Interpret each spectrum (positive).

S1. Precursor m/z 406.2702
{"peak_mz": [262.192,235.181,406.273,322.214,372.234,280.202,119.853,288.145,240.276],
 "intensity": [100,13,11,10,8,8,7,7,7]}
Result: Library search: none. Formula candidates: C22H36N3O4+ 0.65. If right, neutral C22H35N3O4, [M+H]+. Under C22H36N3O4+: fragments: 322.214 C17H28N3O3+, 280.202 C15H26N3O2+, 262.192 C15H24N3O+, 235.181 C14H23N2O+. tR 5.6 min.

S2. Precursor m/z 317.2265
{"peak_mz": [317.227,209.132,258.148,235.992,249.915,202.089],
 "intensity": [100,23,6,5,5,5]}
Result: Tentative composition C24H29+. May be an in-source fragment. tR 4.6 min.

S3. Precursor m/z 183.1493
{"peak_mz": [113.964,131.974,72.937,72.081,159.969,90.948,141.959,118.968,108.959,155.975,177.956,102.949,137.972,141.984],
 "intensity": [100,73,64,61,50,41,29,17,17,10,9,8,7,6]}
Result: Likely inorganic or metal-containing ion. (p = 0.80). tR 3.9 min.

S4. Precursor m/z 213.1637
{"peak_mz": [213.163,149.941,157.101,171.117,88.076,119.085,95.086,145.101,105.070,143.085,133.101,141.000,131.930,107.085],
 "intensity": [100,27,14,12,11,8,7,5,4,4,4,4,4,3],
 "label": ["precursor","","C12H13+ (C4H8 lost)","C13H15+ (C3H6 lost)","","C9H11+ (C7H10 lost)","C7H11+","C11H13+ (C5H8 lost)","C8H9+","C11H11+ (C5H10 lost)","C10H13+ (C6H8 lost)","","","C8H11+"]}
Result: Tentative composition C16H21+. (p = 0.64). tR 4.9 min.

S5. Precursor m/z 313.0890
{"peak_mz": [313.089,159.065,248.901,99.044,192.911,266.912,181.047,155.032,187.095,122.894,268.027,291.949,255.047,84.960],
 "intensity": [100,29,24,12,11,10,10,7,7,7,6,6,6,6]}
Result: C12H18NaO8+; most likely C12H18O8 as [M+Na]+. No structure assigned. tR 3.6 min.

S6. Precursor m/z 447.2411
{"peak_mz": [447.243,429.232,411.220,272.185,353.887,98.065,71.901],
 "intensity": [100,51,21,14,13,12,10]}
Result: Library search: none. Formula: undetermined. Losses from the precursor: H2O to 429.232, 2 H2O to 411.220. tR 5.1 min.

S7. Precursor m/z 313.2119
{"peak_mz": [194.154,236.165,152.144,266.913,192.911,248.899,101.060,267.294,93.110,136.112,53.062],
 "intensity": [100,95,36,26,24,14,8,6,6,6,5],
 "label": ["C12H20NO+","C14H22NO2+ (C2H7NO2 lost)","C10H18N+","","","","C5H9O2+","","","C9H14N+",""]}
Result: Tentative composition C16H29N2O4+. This ion alone may not settle the call. (p = 0.76). tR 4.7 min.

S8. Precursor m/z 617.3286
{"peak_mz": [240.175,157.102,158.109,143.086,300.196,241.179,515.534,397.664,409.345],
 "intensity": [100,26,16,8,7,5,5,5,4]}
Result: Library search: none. Formula: undetermined. tR 5.6 min.

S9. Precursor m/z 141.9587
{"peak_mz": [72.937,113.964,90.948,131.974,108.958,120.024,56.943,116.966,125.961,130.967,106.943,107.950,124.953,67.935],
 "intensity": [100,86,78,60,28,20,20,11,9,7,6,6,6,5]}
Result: Likely inorganic or metal-containing ion. (p = 0.80). tR 2.0 min.

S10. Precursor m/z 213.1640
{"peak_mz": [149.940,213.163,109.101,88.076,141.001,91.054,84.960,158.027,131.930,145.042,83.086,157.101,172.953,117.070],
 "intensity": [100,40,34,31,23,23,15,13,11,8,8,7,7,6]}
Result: The ion is C16H21+. A better scan would help confirm this. Much of the strong signal is not assigned to this ion. tR 4.4 min.

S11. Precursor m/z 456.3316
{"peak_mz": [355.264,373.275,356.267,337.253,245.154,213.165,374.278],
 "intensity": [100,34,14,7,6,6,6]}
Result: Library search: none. Formula candidates: C25H46NO6+ 0.48. tR 4.9 min.

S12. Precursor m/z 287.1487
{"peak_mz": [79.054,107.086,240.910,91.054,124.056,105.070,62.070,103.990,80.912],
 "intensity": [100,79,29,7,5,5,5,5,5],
 "label": ["C6H7+","C8H11+","","C7H7+","","C8H9+","","",""]}
Result: C14H23O6+; most likely C14H22O6 as [M+H]+. No structure assigned. (p = 0.78). tR 4.5 min.

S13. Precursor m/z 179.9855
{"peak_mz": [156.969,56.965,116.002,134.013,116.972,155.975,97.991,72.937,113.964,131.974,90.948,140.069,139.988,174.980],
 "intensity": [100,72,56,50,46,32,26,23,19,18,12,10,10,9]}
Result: Likely inorganic or metal-containing ion. (p = 0.80). tR 4.8 min.

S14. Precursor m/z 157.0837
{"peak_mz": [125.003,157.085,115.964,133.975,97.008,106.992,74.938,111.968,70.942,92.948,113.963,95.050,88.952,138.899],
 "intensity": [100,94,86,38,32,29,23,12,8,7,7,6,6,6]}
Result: Tentative composition C6H14NaO3+. The call may need more than this one scan. Much of the strong signal is not assigned to this ion. tR 0.8 min.

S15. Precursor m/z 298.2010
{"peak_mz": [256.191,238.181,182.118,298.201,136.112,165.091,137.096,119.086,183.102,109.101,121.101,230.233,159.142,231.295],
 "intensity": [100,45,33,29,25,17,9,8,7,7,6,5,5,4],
 "label": ["C14H26NO3+ (C2H2O lost)","C14H24NO2+ (C2H4O2 lost)","C10H16NO2+","precursor","C9H14N+","C10H13O2+","C9H13O+","C9H11+","C10H15O3+","C8H13+","C9H13+","","",""]}
Result: Tentative composition C16H28NO4+. (p = 0.81). tR 4.8 min.

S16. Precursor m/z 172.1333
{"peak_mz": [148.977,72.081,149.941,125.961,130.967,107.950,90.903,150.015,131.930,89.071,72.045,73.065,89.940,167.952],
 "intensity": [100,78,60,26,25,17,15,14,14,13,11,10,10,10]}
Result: Tentative composition C9H18NO2+. Much of the strong signal is not assigned to this ion. tR 2.8 min.

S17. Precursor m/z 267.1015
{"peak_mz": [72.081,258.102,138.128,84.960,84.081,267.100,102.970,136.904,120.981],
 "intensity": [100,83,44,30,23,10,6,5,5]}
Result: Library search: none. Formula: undetermined. tR 3.4 min.

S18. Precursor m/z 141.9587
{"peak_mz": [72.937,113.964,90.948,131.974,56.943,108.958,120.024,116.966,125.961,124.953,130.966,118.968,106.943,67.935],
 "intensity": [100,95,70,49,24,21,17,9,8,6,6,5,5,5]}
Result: Likely inorganic or metal-containing ion. (p = 0.80). tR 1.0 min.

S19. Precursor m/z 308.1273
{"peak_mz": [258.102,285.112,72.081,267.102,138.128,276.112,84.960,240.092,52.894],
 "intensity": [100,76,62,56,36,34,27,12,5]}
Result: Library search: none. Formula: undetermined. tR 3.4 min.

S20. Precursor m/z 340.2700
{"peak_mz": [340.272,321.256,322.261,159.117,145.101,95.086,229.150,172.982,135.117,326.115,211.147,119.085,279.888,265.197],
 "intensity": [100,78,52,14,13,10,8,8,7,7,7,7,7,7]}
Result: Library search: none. Formula: undetermined. tR 5.7 min.

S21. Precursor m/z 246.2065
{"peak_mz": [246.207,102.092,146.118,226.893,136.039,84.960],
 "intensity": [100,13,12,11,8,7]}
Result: C13H28NO3+; most likely C13H27NO3 as [M+H]+. No structure assigned. tR 0.4 min.

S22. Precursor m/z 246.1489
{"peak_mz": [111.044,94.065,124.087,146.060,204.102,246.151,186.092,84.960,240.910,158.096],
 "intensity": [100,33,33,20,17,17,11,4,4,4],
 "label": ["C6H7O2+","C6H8N+","","C9H8NO+","C12H14NO2+ (C3H6 lost)","precursor","C12H12NO+ (C3H8O lost)","","","C11H12N+ (C4H8O2 lost)"]}
Result: C15H20NO2+; most likely C15H19NO2 as [M+H]+. No structure assigned. (p = 0.80). tR 5.5 min.

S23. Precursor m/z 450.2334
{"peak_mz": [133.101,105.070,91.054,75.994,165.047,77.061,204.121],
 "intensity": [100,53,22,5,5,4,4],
 "label": ["C10H13+","C8H9+","C7H7+","","","C3H9O2+",""]}
Result: Tentative composition C20H36NO10+. This ion alone may not settle the call. (p = 0.80). tR 4.9 min.

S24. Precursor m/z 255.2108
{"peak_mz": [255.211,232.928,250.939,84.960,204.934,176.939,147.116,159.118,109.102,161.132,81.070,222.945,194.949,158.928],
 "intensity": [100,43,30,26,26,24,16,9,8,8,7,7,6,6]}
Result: Tentative composition C19H27+. The call may need more than this one scan. Much of the strong signal is not assigned to this ion. tR 4.5 min.

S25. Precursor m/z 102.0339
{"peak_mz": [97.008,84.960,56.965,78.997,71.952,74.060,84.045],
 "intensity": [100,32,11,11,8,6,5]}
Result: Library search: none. Formula: undetermined. tR 0.6 min.

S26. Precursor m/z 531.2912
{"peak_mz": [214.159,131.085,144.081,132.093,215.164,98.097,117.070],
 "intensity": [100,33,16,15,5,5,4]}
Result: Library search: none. Formula candidates: C25H43N2O10+ 0.48. tR 5.4 min.

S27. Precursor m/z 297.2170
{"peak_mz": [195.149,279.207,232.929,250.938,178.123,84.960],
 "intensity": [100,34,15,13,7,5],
 "label": ["C11H19N2O+","C16H27N2O2+ (H2O lost)","","","C11H16NO+",""]}
Result: C16H29N2O3+; most likely C16H28N2O3 as [M+H]+. No structure assigned. (p = 0.76). tR 4.5 min.

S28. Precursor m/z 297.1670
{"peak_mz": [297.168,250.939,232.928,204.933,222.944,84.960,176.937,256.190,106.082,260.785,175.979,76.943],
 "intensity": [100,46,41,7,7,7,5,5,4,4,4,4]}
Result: Likely inorganic or metal-containing ion. (p = 0.80). tR 4.8 min.

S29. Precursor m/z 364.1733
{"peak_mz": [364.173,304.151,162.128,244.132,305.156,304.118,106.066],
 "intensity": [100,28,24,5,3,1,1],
 "label": ["precursor","C15H23NNaO4+ (C2H4O2 lost)","C11H16N+","C13H19NNaO2+","","","C7H8N+"]}
Result: C17H27NNaO6+; most likely C17H27NO6 as [M+Na]+. No structure assigned. (p = 0.70). tR 4.9 min.

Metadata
Acquired on: Q Exactive
Preparation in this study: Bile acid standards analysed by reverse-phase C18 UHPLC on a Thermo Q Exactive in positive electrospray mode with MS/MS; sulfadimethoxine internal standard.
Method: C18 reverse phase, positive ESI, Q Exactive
Material: cholic acid
Run type: standard
Dataset: ONR Primary Bile acids
Tags: GNPS, Metabolomics, Bile acids
